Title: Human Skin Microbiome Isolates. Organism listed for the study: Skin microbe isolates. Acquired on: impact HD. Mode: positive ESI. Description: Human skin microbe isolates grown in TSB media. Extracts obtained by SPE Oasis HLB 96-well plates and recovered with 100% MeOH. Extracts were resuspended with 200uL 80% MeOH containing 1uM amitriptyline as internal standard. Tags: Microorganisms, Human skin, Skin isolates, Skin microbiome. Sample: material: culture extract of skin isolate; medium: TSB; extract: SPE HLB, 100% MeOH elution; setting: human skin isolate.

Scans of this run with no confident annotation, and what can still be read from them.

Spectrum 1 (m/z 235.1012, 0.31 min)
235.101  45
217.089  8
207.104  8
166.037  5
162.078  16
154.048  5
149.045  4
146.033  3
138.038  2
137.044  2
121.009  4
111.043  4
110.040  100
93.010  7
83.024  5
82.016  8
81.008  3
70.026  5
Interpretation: Not annotated.

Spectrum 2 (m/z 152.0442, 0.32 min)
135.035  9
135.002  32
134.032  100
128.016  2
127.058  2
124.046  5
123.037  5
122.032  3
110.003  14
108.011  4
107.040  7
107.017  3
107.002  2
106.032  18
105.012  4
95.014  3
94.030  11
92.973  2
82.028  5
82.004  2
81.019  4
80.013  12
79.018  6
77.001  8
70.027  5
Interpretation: Low-mass fragments fit 80.013 C4H2NO+, 79.018 C5H3O+.

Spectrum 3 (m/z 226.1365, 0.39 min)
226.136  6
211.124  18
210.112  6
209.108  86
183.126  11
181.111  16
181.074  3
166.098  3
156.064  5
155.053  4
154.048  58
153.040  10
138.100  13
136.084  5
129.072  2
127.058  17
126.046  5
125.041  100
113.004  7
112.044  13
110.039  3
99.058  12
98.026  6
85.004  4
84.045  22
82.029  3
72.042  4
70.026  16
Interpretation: Precursor loses NH3 to 209.108.

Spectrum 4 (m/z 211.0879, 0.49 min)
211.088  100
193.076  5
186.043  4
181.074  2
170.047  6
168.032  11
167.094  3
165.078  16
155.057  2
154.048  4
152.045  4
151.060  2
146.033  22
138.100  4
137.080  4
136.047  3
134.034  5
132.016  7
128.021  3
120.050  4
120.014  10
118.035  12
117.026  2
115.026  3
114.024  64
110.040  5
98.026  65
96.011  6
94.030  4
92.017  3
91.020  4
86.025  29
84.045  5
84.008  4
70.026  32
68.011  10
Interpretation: No annotation.

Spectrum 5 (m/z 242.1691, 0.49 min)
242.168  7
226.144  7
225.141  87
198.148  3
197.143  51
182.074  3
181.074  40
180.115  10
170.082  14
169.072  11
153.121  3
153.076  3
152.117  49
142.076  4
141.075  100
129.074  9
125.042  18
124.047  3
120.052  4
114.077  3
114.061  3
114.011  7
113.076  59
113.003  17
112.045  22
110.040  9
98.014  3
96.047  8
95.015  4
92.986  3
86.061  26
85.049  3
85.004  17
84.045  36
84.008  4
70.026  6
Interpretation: Precursor loses NH3 to 225.141.

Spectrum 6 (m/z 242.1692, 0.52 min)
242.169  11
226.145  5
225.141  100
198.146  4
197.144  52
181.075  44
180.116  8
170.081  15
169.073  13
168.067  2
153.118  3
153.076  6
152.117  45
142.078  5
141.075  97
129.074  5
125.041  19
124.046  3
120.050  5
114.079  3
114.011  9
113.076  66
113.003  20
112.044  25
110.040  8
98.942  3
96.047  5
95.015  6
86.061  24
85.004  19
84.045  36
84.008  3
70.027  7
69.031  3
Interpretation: Precursor loses NH3 to 225.141.

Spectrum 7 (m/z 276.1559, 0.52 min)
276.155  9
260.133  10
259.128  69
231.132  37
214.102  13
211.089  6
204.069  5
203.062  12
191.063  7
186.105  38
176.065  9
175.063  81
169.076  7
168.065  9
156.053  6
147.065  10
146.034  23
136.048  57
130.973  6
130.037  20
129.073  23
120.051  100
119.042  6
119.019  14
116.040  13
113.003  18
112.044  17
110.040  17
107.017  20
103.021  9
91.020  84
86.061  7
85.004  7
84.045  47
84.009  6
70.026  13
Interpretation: Precursor loses NH3 to 259.128. Low-mass fragments fit 168.065 C8H10NO3+, 84.045 C4H6NO+. Often a marker: 84.045 (glutamate or glutamine fragment); isomers are possible.

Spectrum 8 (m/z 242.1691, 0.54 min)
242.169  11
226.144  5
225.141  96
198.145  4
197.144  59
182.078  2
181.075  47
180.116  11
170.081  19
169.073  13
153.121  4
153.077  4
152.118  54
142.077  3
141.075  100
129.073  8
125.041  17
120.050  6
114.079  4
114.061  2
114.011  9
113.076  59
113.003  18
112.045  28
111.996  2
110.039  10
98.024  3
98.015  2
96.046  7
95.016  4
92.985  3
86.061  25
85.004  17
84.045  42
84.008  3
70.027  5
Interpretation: Precursor loses NH3 to 225.141. Low-mass fragments fit 152.118 C8H14N3+.

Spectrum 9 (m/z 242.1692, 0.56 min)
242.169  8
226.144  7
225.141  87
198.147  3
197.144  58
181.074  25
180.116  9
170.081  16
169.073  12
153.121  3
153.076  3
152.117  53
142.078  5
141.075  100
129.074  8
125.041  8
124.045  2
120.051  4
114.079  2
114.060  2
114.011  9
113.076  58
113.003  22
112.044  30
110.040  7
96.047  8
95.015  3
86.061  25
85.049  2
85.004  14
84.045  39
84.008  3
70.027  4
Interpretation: Precursor loses NH3 to 225.141.

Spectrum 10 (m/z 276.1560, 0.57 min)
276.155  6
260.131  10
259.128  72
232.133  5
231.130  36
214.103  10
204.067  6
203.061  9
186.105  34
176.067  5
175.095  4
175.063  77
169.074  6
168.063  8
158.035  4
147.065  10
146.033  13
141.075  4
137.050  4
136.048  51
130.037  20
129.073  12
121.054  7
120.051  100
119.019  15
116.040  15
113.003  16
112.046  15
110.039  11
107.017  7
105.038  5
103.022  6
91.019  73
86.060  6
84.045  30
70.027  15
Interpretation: Precursor loses NH3 to 259.128. Low-mass fragments fit 86.060 C4H8NO+.

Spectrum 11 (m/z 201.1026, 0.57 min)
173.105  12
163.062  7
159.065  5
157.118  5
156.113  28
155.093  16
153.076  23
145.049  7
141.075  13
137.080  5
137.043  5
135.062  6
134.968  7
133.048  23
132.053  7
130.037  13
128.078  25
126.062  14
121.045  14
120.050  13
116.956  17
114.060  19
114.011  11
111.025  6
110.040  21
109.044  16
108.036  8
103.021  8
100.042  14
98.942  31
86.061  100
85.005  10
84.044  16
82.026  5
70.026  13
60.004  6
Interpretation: Precursor loses C3H9NO2 to 110.040.

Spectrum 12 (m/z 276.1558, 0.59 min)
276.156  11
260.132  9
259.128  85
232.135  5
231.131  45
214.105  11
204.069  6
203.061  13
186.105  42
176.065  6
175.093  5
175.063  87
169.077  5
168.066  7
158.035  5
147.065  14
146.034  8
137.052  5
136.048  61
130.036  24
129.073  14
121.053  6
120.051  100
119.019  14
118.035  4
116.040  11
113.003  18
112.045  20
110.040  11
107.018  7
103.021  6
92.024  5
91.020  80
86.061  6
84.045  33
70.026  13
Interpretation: Precursor loses NH3 to 259.128. Low-mass fragments fit 168.066 C8H10NO3+, 147.065 C6H11O4+.

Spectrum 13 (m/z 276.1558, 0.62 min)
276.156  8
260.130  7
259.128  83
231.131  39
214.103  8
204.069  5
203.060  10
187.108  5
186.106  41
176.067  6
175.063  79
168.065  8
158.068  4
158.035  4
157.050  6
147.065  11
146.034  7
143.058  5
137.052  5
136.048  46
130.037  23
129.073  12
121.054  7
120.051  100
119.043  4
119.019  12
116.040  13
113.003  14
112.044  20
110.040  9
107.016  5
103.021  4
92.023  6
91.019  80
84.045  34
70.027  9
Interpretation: Precursor loses NH3 to 259.128. Low-mass fragments fit 157.050 C7H9O4+, 147.065 C6H11O4+, 84.045 C4H6NO+. Often a marker: 84.045 (glutamate or glutamine fragment); isomers are possible.

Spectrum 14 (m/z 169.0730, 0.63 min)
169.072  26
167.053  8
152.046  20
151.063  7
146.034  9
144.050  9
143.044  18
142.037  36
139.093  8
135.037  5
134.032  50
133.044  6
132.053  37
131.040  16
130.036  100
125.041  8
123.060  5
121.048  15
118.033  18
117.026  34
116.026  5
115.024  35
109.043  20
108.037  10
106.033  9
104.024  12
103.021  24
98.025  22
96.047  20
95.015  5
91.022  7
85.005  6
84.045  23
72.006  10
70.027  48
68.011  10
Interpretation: Precursor loses NH3 to 152.046. Low-mass fragments fit 152.046 C6H6N3O2+, 84.045 C4H6NO+. Often a marker: 84.045 (glutamate or glutamine fragment); isomers are possible.

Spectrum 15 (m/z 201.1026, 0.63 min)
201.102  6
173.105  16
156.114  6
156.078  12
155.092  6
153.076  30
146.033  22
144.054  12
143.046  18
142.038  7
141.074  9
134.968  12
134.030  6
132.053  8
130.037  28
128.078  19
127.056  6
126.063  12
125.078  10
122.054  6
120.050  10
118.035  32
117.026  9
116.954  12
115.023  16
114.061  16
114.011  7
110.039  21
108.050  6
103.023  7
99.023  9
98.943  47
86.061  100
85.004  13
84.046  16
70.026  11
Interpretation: Precursor loses C3H9NO2 to 110.039.

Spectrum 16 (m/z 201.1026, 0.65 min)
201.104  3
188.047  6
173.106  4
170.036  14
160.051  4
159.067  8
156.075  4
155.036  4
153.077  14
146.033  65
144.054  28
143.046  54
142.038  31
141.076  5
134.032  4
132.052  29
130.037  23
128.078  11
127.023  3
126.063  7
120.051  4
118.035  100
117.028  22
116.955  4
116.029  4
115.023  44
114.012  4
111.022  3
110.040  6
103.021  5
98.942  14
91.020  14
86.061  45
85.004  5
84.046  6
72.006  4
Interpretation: Low-mass fragments fit 159.067 C8H7N4+.
